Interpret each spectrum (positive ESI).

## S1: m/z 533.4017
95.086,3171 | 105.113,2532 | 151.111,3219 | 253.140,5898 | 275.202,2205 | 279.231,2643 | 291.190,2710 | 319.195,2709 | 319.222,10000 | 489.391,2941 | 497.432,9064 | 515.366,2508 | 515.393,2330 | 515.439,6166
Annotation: Precursor loses H2O to 515.393. Fragments with one fitting formula: 105.113 C3H13N4+, 95.086 C7H11+. No formula scored well. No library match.

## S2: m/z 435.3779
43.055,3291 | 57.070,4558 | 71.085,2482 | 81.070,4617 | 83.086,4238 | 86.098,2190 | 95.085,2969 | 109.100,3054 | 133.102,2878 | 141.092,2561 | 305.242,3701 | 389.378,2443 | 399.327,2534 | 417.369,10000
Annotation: Fragments with one fitting formula: 83.086 C6H11+, 81.070 C6H9+, 57.070 C4H9+. Candidate ion formulas, none certain: C23H51N2O5+ (82% of fragment height). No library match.

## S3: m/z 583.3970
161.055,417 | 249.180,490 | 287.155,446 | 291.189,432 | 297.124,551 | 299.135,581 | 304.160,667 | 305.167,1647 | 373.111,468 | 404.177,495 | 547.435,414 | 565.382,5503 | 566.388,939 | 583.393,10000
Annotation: Ion formula probably C34H56NaO6+. Estimated probability 0.57.

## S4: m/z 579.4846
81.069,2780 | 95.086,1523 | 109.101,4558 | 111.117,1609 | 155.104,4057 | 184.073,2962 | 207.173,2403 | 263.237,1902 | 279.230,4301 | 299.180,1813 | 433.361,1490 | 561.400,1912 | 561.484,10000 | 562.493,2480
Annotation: Fragments with one fitting formula: 111.117 C8H15+, 109.101 C8H13+, 95.086 C7H11+. No formula scored well. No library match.

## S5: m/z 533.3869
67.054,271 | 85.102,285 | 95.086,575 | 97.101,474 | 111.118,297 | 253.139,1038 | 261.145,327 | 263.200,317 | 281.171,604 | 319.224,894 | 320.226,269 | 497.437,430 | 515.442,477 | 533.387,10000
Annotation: Fragments with one fitting formula: 97.101 C7H13+, 95.086 C7H11+, 85.102 C6H13+. No formula scored well. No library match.

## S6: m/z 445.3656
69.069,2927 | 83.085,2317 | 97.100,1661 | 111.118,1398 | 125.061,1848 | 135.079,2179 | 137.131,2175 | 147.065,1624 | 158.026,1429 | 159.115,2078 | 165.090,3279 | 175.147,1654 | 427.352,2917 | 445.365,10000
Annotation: Precursor loses H2O to 427.352. Fragments with one fitting formula: 125.061 C7H9O2+, 83.085 C6H11+, 69.069 C5H9+. Candidate ion formulas, none certain: C24H49N2O5+ (68% of fragment height). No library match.

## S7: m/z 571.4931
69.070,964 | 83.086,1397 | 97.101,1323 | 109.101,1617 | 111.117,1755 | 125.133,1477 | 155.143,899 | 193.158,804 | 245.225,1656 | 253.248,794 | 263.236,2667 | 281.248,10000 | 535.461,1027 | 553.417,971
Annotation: Candidate ion formulas, none certain: C34H67O6+ (73% of fragment height). If right, neutral C34H66O6, [M+H]+. Under C34H67O6+: fragment formulas: 281.248 C18H33O2+, 263.236 C18H31O+, 111.117 C8H15+. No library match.

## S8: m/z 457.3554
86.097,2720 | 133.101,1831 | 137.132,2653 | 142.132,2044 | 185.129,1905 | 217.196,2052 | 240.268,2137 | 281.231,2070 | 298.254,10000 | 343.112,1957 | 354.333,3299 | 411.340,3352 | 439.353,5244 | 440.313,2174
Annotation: Fragments with one fitting formula: 137.132 C10H17+, 133.101 C10H13+, 86.097 C5H12N+. Commonly read as 86.097 (leucine or isoleucine immonium), though other structures fit. No formula scored well. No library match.

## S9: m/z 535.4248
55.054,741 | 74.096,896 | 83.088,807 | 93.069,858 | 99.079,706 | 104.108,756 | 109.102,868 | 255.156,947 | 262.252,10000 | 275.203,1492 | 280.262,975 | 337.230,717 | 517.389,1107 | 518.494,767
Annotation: Fragments with one fitting formula: 109.102 C8H13+, 93.069 C7H9+, 74.096 C4H12N+. No formula scored well. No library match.

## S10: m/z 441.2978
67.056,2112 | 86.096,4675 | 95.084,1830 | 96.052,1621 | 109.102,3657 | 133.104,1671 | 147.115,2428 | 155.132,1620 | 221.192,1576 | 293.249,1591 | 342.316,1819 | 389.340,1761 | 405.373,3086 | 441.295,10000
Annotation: Fragments with one fitting formula: 109.102 C8H13+, 86.096 C5H12N+. Commonly read as 86.096 (leucine or isoleucine immonium), though other structures fit. No formula scored well. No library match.

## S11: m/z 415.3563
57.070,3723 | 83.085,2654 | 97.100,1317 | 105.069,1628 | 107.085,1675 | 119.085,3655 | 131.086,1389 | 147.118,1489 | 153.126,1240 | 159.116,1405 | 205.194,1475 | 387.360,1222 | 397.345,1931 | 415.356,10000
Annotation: Precursor loses H2O to 397.345, CO to 387.360. Peaks explained: 119.085 C9H11+, 83.085 C6H11+, 57.070 C4H9+. Ion formula probably C28H47O2+. Estimated probability 0.73.
Chance of each structure for C28H46O2 [M+H]+: CC(C)C(C)C(O)CC(C)C1CCC2C3=CC=C4CC(O)CCC4(C)C3CCC21C, p=0.15; 24-methylenecholest-4-ene-3beta,6beta-diol, C=C(CCC(C)C1CCC2C3CC(O)C4=CC(O)CCC4(C)C3CCC12C)C(C)C, p=0.04; none of these, p=0.81

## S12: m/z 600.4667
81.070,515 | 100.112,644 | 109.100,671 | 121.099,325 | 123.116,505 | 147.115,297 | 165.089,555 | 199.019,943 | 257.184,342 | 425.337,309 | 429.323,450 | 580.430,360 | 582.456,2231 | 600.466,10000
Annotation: Precursor loses H2O to 582.456. Fragments with one fitting formula: 100.112 C6H14N+, 81.070 C6H9+. No formula scored well. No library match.

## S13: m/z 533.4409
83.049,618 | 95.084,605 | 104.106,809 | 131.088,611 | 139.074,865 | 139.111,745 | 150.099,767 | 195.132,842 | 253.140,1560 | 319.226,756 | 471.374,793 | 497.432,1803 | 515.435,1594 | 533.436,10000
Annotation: Fragments with one fitting formula: 104.106 C5H14NO+. Commonly read as 104.106 (choline), though other structures fit. No formula scored well. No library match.

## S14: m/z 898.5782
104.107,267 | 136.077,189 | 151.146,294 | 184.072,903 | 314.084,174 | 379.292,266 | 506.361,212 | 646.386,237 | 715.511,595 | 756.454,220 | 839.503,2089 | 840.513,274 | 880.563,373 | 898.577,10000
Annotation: Precursor loses H2O to 880.563, C3H9N to 839.503. Ion formula probably C46H86NNaO12P+. Estimated probability 0.50.
Chance of each structure for C46H86NO12P [M+Na]+: CCCCCCCCCCCCCCCCCC(=O)OCC(COP(=O)([O-])OCC[N+](C)(C)C)OC(=O)CCCC=CCC1C(O)CC(O)OC1C=CC(O)CCCCC, p=0.13; CCCCCCCCCCCCCCCCCC(=O)OCC(COP(=O)([O-])OCC[N+](C)(C)C)OC(=O)CCCCC(=O)CC1C(O)CC(O)C1C=CC(O)CCCCC, p=0.03; none of these, p=0.84

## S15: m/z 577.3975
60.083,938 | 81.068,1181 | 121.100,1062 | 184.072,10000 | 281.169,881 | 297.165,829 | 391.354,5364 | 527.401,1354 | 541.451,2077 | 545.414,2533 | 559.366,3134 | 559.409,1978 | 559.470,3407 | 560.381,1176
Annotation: No formula scored well. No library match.

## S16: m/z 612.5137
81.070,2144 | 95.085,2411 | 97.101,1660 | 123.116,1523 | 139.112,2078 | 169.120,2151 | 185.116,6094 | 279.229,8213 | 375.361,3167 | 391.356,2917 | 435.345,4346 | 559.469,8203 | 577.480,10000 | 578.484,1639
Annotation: Fragments with one fitting formula: 97.101 C7H13+, 95.085 C7H11+, 81.070 C6H9+. No formula scored well. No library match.

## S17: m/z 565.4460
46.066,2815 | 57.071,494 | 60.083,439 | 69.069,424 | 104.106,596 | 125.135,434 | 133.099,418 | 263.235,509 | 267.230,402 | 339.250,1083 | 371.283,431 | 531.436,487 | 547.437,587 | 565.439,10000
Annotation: Precursor loses H2O to 547.437. Fragments with one fitting formula: 104.106 C5H14NO+, 57.071 C4H9+, 46.066 C2H8N+. Commonly read as 104.106 (choline), though other structures fit. No formula scored well. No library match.

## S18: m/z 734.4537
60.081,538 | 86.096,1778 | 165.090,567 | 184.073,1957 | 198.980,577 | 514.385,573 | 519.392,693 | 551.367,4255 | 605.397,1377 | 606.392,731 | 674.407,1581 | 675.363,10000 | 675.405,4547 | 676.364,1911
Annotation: Fragments with one fitting formula: 86.096 C5H12N+, 60.081 C3H10N+. No formula scored well. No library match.

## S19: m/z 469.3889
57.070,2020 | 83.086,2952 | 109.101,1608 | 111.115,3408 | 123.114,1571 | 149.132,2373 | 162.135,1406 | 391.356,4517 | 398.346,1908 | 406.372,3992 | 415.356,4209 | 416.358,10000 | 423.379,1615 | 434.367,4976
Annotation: Precursor loses 3 H2O to 415.356. Fragments with one fitting formula: 149.132 C11H17+, 83.086 C6H11+, 57.070 C4H9+. No formula scored well. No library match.

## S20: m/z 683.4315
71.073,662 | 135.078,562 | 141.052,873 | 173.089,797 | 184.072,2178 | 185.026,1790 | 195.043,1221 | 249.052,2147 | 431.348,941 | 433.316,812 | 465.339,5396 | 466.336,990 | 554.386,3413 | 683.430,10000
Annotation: Precursor loses C5H7NO3 to 554.386. No formula scored well. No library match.

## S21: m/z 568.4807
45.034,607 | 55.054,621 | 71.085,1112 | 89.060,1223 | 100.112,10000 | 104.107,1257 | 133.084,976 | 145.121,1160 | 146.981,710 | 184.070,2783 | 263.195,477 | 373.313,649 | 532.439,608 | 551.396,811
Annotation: Ion formula probably C30H66NO8+. This scan alone may not settle the call. Estimated probability 0.72.

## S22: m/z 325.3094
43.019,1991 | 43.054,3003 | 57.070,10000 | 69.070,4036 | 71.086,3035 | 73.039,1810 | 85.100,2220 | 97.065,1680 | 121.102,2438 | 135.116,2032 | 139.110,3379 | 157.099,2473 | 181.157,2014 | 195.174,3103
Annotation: Likely the lipid FA 21:1 (C21H40O2, [M+H]+). This scan alone may not settle the call. Estimated probability 0.75.

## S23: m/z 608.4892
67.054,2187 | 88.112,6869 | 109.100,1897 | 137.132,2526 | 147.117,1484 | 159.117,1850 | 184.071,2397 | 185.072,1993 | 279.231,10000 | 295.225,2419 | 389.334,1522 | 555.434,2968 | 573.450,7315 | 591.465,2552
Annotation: Precursor loses H2O + NH3 to 573.450. Ion formula probably C36H66NO6+. This scan alone may not settle the call. Estimated probability 0.85.

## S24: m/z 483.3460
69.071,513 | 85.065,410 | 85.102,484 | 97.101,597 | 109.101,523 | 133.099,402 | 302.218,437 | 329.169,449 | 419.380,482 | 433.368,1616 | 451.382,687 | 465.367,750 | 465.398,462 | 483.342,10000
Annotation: Fragments with one fitting formula: 109.101 C8H13+, 97.101 C7H13+, 69.071 C5H9+. No formula scored well. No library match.

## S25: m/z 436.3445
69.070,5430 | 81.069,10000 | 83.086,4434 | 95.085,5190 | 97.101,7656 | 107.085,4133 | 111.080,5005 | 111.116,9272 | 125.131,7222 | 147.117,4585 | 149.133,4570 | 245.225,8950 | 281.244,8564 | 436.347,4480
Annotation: Candidate ion formulas, none certain: C26H46NO4+ (81% of fragment height). If right, neutral C26H45NO4, [M+H]+. Under C26H46NO4+: peaks explained: 111.116 C8H15+, 81.069 C6H9+. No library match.

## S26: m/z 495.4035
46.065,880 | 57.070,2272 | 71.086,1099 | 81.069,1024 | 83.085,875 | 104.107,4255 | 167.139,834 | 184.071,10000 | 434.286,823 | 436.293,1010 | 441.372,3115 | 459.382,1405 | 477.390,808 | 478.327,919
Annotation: Precursor loses 2 H2O to 459.382, 3 H2O to 441.372. Fragments with one fitting formula: 104.107 C5H14NO+, 71.086 C5H11+, 57.070 C4H9+. Commonly read as 104.107 (choline), though other structures fit. No formula scored well. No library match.

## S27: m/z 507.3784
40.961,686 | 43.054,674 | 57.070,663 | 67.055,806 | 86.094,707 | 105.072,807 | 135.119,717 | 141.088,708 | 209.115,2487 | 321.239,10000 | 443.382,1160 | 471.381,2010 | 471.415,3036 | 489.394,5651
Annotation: Fragments with one fitting formula: 67.055 C5H7+, 57.070 C4H9+, 43.054 C3H7+. No formula scored well. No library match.

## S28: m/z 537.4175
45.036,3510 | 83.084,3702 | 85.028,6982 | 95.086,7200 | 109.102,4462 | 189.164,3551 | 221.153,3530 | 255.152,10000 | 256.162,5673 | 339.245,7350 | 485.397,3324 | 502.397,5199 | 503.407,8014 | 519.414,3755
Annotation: Fragments with one fitting formula: 95.086 C7H11+, 85.028 C4H5O2+. No formula scored well. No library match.

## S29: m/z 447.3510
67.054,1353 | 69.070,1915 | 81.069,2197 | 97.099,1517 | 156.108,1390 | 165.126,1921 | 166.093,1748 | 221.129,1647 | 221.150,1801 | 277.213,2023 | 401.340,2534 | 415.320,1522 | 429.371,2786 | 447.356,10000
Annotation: Fragments with one fitting formula: 81.069 C6H9+, 69.070 C5H9+, 67.054 C5H7+. No formula scored well. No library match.

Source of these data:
Organism or sample type: Homo sapiens
MS platform: 6545 Q-TOF LC/MS
Dataset: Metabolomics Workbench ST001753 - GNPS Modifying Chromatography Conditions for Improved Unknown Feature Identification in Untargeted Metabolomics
